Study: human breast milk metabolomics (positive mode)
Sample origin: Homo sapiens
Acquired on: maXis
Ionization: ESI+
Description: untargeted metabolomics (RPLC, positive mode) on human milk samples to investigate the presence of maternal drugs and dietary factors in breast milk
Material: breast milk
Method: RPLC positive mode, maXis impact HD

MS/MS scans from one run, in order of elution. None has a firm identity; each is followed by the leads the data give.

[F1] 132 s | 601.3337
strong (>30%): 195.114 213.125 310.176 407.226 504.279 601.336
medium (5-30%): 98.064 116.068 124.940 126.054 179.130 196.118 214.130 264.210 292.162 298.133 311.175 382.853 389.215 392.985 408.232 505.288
[M+H]+ of C30H44N6O7; a weak lead is O=C(O)C1CCCN1C(=O)C1CCCN1C(=O)C1CCCN1C(=O)C1CCCN1C(=O)C1CCCN1C(=O)C1CCCN1 or something close to it. This scan alone may not settle the call.
Assigned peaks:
601.336 C30H45N6O7+ (precursor)
504.279 C25H38N5O6+
292.162 C10H22N5O5+
264.210 C15H26N3O+
213.125 C10H17N2O3+
195.114 C10H15N2O2+
126.054 C6H8NO2+
Possible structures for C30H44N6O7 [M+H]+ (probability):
0.69 O=C(O)C1CCCN1C(=O)C1CCCN1C(=O)C1CCCN1C(=O)C1CCCN1C(=O)C1CCCN1C(=O)C1CCCN1
0.31 none of these

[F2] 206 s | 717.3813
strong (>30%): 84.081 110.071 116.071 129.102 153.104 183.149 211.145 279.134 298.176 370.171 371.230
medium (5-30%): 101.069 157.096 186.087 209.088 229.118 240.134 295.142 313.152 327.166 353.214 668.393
By mass alone: 153.104 C8H13N2O+, 116.071 C5H10NO2+, 84.081 C5H10N+.

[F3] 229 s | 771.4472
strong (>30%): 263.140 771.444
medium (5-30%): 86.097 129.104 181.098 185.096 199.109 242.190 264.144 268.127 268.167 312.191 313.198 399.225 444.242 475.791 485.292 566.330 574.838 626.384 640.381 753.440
Neutral losses: H2O to 753.440. By mass alone: 86.097 C5H12N+.

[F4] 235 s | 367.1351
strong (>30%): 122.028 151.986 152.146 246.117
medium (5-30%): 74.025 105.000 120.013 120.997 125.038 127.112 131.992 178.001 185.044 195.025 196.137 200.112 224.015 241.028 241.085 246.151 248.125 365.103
Tentative composition C14H27N2O5S2+. Likely class: Carboxylic acids and derivatives.
Assigned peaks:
246.151 C12H24NO2S+
246.117 C11H20NO3S+
200.112 C10H18NOS+
127.112 C8H15O+
122.028 C3H8NO2S+
120.997 C3H5O3S+
120.013 C3H6NO2S+
105.000 C3H5O2S+
74.025 C2H4NO2+
Possible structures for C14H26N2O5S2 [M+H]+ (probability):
0.07 CCCCCCCC(=O)NC(CSSCC(N)C(=O)O)C(=O)O
0.06 CCCCCCCC(=O)C(N)(CSSCC(N)C(=O)O)C(=O)O
0.06 CCCCCCCC(=O)OC(=O)C(N)CSSCC(N)C(=O)O
0.81 none of these

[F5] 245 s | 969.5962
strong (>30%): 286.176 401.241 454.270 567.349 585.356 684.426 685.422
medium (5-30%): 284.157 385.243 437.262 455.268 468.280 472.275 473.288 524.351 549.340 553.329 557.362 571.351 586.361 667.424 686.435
Tentative composition C45H81N10O13+.

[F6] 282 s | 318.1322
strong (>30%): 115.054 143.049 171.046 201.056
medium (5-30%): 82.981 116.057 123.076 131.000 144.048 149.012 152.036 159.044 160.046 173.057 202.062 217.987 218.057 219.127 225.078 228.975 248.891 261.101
C17H20NO5+; most likely C17H19NO5 as [M+H]+. No structure assigned.
Assigned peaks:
201.056 C12H9O3+
171.046 C11H7O2+
159.044 C10H7O2+
152.036 C7H6NO3+
143.049 C10H7O+
115.054 C9H7+
Possible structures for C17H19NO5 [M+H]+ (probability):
0.34 CC(C)C(NC(=O)C=CC=Cc1ccc2c(c1)OCO2)C(=O)O
0.66 none of these

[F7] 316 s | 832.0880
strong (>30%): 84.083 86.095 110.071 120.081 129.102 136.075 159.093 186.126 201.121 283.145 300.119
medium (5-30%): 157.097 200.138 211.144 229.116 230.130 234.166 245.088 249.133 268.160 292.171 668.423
By mass alone: 120.081 C8H10N+, 86.095 C5H12N+.

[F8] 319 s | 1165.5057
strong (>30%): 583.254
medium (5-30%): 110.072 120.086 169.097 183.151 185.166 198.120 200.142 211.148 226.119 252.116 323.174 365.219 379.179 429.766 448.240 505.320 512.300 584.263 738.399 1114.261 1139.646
Tentative composition C66H69N8O12+.
Assigned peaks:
226.119 C10H16N3O3+
211.148 C16H19+
200.142 C14H18N+
185.166 C10H21N2O+
183.151 C10H19N2O+
169.097 C8H13N2O2+
110.072 C5H8N3+

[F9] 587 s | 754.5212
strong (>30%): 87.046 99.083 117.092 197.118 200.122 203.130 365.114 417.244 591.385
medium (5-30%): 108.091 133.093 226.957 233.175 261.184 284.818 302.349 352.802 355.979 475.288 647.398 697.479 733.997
By mass alone: 87.046 C4H7O2+.

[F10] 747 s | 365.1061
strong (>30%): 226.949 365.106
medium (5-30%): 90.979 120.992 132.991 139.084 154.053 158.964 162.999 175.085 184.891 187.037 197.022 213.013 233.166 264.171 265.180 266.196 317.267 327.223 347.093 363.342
Neutral losses: H2O to 347.093.
